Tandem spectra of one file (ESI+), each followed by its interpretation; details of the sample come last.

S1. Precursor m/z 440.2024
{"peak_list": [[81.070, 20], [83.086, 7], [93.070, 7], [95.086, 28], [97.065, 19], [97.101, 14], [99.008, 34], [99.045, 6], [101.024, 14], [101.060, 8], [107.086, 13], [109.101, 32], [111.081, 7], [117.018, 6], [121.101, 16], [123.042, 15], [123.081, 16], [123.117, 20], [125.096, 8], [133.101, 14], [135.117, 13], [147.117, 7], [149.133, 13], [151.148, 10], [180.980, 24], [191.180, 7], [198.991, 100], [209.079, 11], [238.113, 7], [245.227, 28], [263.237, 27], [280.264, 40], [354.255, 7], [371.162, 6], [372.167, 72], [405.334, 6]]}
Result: Low-mass fragments fit 151.148 C11H19+, 149.133 C11H17+, 147.117 C11H15+, 135.117 C10H15+, 133.101 C10H13+, 125.096 C8H13O+, 123.117 C9H15+, 121.101 C9H13+, 117.018 C4H5O4+, 109.101 C8H13+, 107.086 C8H11+, 101.060 C5H9O2+, 101.024 C4H5O3+, 99.045 C5H7O2+, 99.008 C4H3O3+, 97.101 C7H13+, 97.065 C6H9O+, 95.086 C7H11+, 93.070 C7H9+, 83.086 C6H11+, 81.070 C6H9+. No formula scored well. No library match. tR 11.2 min.

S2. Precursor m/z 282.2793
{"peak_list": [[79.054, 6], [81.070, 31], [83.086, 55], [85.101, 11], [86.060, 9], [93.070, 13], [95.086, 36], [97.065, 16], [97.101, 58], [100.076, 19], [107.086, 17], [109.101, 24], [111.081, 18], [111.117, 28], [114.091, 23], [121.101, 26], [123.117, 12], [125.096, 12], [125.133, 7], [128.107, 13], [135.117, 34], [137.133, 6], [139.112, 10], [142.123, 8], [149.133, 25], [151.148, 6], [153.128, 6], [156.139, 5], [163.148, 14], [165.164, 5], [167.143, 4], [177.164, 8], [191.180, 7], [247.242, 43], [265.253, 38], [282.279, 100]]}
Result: Tentatively the lipid FA 18:1 amide (C18H35NO, [M+H]+). tR 11.2 min.
Peak formulas, by exact mass: m/z 79.054 C6H7+; m/z 81.070 C6H9+; m/z 83.086 C6H11+; m/z 85.101 C6H13+; m/z 86.060 C4H8NO+; m/z 93.070 C7H9+; m/z 95.086 C7H11+; m/z 97.065 C6H9O+; m/z 97.101 C7H13+; m/z 100.076 C5H10NO+; m/z 107.086 C8H11+; m/z 109.101 C8H13+; m/z 111.081 C7H11O+; m/z 111.117 C8H15+; m/z 114.091 C6H12NO+; m/z 121.101 C9H13+; m/z 123.117 C9H15+; m/z 125.096 C8H13O+; m/z 125.133 C9H17+; m/z 128.107 C7H14NO+; m/z 135.117 C10H15+; m/z 137.133 C10H17+; m/z 139.112 C9H15O+; m/z 142.123 C8H16NO+; m/z 149.133 C11H17+; m/z 151.148 C11H19+; m/z 153.128 C10H17O+; m/z 156.139 C9H18NO+; m/z 165.164 C12H21+; m/z 167.143 C11H19O+; m/z 247.242 C18H31+ (loss of H2O + NH3); m/z 265.253 C18H33O+ (loss of NH3); m/z 282.279 C18H36NO+ (precursor)

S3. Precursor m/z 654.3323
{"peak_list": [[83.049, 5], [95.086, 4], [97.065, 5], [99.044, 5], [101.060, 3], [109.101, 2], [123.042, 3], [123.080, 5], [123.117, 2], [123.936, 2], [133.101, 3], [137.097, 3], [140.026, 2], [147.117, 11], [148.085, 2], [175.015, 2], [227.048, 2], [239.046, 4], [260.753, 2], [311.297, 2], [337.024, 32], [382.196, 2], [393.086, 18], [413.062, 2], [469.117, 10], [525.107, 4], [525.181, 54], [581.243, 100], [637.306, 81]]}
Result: Tentatively CC(C)(C)c1ccc(OP2(=O)OCC3(CO2)COP(=O)(Oc2ccc(C(C)(C)C)cc2C(C)(C)C)OC3)c(C(C)(C)C)c1 (C33H50O8P2, [M+NH4]+). Likely class: Organic phosphoric acids and derivatives. tR 11.1 min.
Candidates for C33H50O8P2 [M+NH4]+, with the chance of each: CC(C)(C)c1ccc(OP2(=O)OCC3(CO2)COP(=O)(Oc2ccc(C(C)(C)C)cc2C(C)(C)C)OC3)c(C(C)(C)C)c1 (65%); something else (35%)
Peak formulas, by exact mass: m/z 83.049 C5H7O+; m/z 97.065 C6H9O+; m/z 99.044 C5H7O2+; m/z 147.117 C11H15+; m/z 337.024 C11H15O8P2+; m/z 393.086 C15H23O8P2+; m/z 469.117 C21H27O8P2+; m/z 525.181 C25H35O8P2+; m/z 581.243 C29H43O8P2+ (loss of C4H11N); m/z 637.306 C33H51O8P2+ (loss of NH3)

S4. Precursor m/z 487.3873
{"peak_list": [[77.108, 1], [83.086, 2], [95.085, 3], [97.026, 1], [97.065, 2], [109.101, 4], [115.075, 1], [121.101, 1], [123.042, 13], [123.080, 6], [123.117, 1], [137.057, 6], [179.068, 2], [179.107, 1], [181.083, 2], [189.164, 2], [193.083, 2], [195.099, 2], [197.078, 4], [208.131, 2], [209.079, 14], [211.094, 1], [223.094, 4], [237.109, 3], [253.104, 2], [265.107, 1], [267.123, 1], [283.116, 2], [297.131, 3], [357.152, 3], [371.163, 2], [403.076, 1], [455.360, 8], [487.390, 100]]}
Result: Low-mass fragments fit 123.117 C9H15+, 121.101 C9H13+, 115.075 C6H11O2+, 109.101 C8H13+, 97.065 C6H9O+, 95.085 C7H11+, 83.086 C6H11+. No formula scored well. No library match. tR 11.0 min.

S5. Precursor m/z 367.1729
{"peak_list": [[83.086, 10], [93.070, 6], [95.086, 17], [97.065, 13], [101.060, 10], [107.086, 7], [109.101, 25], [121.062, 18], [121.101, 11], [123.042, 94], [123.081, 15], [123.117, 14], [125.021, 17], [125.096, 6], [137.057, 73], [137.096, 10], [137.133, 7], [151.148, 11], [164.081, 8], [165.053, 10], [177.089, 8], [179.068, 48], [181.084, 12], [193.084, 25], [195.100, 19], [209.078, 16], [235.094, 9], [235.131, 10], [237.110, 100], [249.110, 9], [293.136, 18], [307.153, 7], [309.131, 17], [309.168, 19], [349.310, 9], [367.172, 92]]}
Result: Ion formula probably C17H28NaO7+. tR 11.0 min.
Peak formulas, by exact mass: m/z 83.086 C6H11+; m/z 93.070 C7H9+; m/z 95.086 C7H11+; m/z 97.065 C6H9O+; m/z 101.060 C5H9O2+; m/z 107.086 C8H11+; m/z 109.101 C8H13+; m/z 121.062 C6H10NaO+; m/z 121.101 C9H13+; m/z 123.042 C5H8NaO2+; m/z 123.117 C9H15+; m/z 125.021 C4H6NaO3+; m/z 125.096 C8H13O+; m/z 137.057 C6H10NaO2+; m/z 137.096 C9H13O+; m/z 137.133 C10H17+; m/z 151.148 C11H19+; m/z 165.053 C7H10NaO3+; m/z 177.089 C9H14NaO2+; m/z 179.068 C8H12NaO3+; m/z 181.084 C8H14NaO3+; m/z 193.084 C9H14NaO3+; m/z 195.100 C9H16NaO3+; m/z 209.078 C9H14NaO4+; m/z 235.094 C11H16NaO4+; m/z 235.131 C12H20NaO3+; m/z 237.110 C11H18NaO4+; m/z 249.110 C12H18NaO4+; m/z 293.136 C14H22NaO5+ (loss of C3H6O2); m/z 307.153 C15H24NaO5+ (loss of C2H4O2); m/z 309.131 C14H22NaO6+ (loss of C3H6O); m/z 309.168 C15H26NaO5+ (loss of C2H2O2); m/z 367.172 C17H28NaO7+ (precursor)

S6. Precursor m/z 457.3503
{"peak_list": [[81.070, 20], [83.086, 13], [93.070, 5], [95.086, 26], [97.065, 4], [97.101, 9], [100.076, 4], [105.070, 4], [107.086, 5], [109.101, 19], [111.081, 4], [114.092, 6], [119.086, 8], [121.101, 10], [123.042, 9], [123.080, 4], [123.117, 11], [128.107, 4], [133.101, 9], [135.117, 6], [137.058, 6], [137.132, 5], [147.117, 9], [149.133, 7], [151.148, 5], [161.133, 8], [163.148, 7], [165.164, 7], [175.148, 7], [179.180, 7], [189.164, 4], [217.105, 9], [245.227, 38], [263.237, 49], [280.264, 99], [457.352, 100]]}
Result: Ion formula probably C24H50NaO6+. Another ion of the same compound would help confirm this. tR 11.1 min.

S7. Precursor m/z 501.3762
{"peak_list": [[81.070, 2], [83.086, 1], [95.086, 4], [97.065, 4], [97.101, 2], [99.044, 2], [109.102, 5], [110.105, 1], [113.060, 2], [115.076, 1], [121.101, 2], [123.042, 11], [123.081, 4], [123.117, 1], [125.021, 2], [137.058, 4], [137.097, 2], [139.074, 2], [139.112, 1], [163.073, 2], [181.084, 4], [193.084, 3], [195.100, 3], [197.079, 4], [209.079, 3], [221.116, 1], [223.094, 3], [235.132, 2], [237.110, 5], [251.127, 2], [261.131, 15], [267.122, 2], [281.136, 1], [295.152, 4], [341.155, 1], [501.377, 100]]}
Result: Ion formula probably C26H54NaO7+. Another ion of the same compound would help confirm this. tR 11.1 min.
Peak formulas, by exact mass: m/z 81.070 C6H9+; m/z 83.086 C6H11+; m/z 95.086 C7H11+; m/z 97.065 C6H9O+; m/z 97.101 C7H13+; m/z 99.044 C5H7O2+; m/z 109.102 C8H13+; m/z 113.060 C6H9O2+; m/z 115.076 C6H11O2+; m/z 121.101 C9H13+; m/z 123.117 C9H15+; m/z 137.097 C9H13O+; m/z 139.112 C9H15O+; m/z 261.131 C10H22NaO6+; m/z 501.377 C26H54NaO7+ (precursor)

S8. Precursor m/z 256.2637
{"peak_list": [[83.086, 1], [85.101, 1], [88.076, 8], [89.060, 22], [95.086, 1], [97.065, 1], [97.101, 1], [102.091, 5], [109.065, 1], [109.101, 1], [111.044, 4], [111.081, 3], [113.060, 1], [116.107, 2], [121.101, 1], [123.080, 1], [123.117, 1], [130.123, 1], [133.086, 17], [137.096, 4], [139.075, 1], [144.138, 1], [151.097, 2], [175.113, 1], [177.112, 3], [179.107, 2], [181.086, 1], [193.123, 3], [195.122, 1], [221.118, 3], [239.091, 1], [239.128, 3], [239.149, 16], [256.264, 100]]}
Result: Ion formula probably C16H34NO+. The call may need more than this one scan. tR 11.2 min.

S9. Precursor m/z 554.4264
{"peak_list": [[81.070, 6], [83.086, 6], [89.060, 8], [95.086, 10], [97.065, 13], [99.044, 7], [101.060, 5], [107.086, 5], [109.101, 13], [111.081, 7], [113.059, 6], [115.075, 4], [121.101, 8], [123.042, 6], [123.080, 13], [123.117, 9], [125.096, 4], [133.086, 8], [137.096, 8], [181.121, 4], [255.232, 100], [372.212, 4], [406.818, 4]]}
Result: [M+NH4]+ of C28H56O9; a weak lead is CCCCCCCCCCCCCC(=O)OCCOCCOCCOCCOCCOCCOCCO or something close to it. tR 11.1 min.
Candidates for C28H56O9 [M+NH4]+, with the chance of each: CCCCCCCCCCCCCC(=O)OCCOCCOCCOCCOCCOCCOCCO (57%); something else (43%)
Peak formulas, by exact mass: m/z 81.070 C6H9+; m/z 83.086 C6H11+; m/z 89.060 C4H9O2+; m/z 95.086 C7H11+; m/z 97.065 C6H9O+; m/z 99.044 C5H7O2+; m/z 101.060 C5H9O2+; m/z 107.086 C8H11+; m/z 109.101 C8H13+; m/z 111.081 C7H11O+; m/z 113.059 C6H9O2+; m/z 115.075 C6H11O2+; m/z 121.101 C9H13+; m/z 123.117 C9H15+; m/z 125.096 C8H13O+; m/z 133.086 C6H13O3+; m/z 137.096 C9H13O+; m/z 255.232 C16H31O2+

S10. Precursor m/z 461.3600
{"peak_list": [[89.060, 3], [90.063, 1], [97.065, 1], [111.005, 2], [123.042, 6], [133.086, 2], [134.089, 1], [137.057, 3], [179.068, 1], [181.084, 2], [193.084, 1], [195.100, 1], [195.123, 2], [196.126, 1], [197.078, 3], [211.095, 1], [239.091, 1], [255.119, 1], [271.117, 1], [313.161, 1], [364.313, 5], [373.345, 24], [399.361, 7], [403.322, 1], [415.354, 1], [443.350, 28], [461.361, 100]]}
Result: Ion formula probably C27H50NaO4+. tR 11.2 min.
Peak formulas, by exact mass: m/z 111.005 C3H4NaO3+; m/z 123.042 C5H8NaO2+; m/z 137.057 C6H10NaO2+; m/z 181.084 C8H14NaO3+; m/z 195.100 C9H16NaO3+; m/z 197.078 C8H14NaO4+; m/z 373.345 C24H46NaO+ (loss of C3H4O3); m/z 399.361 C26H48NaO+ (loss of CH2O3); m/z 443.350 C27H48NaO3+ (loss of H2O); m/z 461.361 C27H50NaO4+ (precursor)

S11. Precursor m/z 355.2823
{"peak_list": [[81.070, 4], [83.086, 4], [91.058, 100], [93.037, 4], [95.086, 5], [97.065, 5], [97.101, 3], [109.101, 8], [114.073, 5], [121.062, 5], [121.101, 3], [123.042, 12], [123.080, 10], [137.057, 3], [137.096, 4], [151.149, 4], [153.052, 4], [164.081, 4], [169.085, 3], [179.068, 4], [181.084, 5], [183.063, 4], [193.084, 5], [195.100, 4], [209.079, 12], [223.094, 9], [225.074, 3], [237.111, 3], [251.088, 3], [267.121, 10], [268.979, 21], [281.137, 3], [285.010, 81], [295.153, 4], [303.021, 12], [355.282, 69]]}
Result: Composition C19H40NaO4+; not identified further. Another ion of the same compound would help confirm this. Much of the strong signal is not assigned to this ion. tR 11.2 min.

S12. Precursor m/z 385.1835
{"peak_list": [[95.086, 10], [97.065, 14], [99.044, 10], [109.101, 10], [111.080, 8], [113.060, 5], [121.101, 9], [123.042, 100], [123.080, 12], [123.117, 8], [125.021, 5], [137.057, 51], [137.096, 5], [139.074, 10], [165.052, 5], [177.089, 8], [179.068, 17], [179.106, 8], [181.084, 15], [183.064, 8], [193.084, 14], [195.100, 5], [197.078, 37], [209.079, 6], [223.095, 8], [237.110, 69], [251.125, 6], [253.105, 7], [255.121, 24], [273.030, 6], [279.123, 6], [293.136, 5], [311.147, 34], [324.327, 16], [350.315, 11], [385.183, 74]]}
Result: Ion formula probably C17H30NaO8+. tR 11.0 min.
Peak formulas, by exact mass: m/z 95.086 C7H11+; m/z 97.065 C6H9O+; m/z 99.044 C5H7O2+; m/z 109.101 C8H13+; m/z 111.080 C7H11O+; m/z 113.060 C6H9O2+; m/z 121.101 C9H13+; m/z 123.042 C5H8NaO2+; m/z 123.117 C9H15+; m/z 125.021 C4H6NaO3+; m/z 137.057 C6H10NaO2+; m/z 137.096 C9H13O+; m/z 165.052 C7H10NaO3+; m/z 177.089 C9H14NaO2+; m/z 179.068 C8H12NaO3+; m/z 181.084 C8H14NaO3+; m/z 183.064 C7H12NaO4+; m/z 193.084 C9H14NaO3+; m/z 195.100 C9H16NaO3+; m/z 197.078 C8H14NaO4+; m/z 209.079 C9H14NaO4+; m/z 223.095 C10H16NaO4+; m/z 237.110 C11H18NaO4+; m/z 251.125 C12H20NaO4+; m/z 253.105 C11H18NaO5+; m/z 255.121 C11H20NaO5+; m/z 279.123 C15H19O5+; m/z 293.136 C14H22NaO5+ (loss of C3H8O3); m/z 311.147 C14H24NaO6+ (loss of C3H6O2); m/z 385.183 C17H30NaO8+ (precursor)

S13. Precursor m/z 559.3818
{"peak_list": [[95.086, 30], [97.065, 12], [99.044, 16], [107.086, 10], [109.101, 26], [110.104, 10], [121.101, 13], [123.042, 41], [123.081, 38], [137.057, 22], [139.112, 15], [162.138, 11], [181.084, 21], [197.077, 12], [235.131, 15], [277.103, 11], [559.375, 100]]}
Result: [M+Na]+ of C28H56O9; a weak lead is CCCCCCCCCCCCCC(=O)OCCOCCOCCOCCOCCOCCOCCO or something close to it. Another ion of the same compound would help confirm this. tR 11.1 min.
Peak formulas, by exact mass: m/z 95.086 C7H11+; m/z 97.065 C6H9O+; m/z 99.044 C5H7O2+; m/z 107.086 C8H11+; m/z 109.101 C8H13+; m/z 121.101 C9H13+; m/z 123.042 C5H8NaO2+; m/z 137.057 C6H10NaO2+; m/z 139.112 C9H15O+; m/z 181.084 C8H14NaO3+

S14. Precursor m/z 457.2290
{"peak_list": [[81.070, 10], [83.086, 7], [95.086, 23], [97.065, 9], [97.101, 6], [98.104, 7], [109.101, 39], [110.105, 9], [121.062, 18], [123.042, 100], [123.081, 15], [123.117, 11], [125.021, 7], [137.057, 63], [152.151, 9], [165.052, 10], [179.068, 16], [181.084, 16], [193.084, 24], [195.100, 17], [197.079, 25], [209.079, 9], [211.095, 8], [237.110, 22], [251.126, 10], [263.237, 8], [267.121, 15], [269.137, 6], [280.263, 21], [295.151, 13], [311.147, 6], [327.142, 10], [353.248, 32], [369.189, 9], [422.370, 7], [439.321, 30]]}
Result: Low-mass fragments fit 123.117 C9H15+, 109.101 C8H13+, 97.101 C7H13+, 97.065 C6H9O+, 95.086 C7H11+, 83.086 C6H11+, 81.070 C6H9+. No formula scored well. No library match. tR 11.2 min.

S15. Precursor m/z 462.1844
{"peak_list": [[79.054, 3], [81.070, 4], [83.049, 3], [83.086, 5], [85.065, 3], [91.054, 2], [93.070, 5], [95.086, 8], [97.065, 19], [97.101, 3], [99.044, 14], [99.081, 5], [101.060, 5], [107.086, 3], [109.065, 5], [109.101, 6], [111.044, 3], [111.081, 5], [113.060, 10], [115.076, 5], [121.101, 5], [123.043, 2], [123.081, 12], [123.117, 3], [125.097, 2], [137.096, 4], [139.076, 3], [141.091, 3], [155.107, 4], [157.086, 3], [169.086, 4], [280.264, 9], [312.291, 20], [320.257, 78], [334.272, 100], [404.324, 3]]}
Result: Low-mass fragments fit 113.060 C6H9O2+, 111.081 C7H11O+, 109.101 C8H13+, 99.081 C6H11O+, 99.044 C5H7O2+, 97.065 C6H9O+, 95.086 C7H11+, 93.070 C7H9+. No formula scored well. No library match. tR 11.2 min.

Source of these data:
Source given for the study: environmental samples
Acquired on: Q Exactive
Setting: dark incubation experiment
Extract: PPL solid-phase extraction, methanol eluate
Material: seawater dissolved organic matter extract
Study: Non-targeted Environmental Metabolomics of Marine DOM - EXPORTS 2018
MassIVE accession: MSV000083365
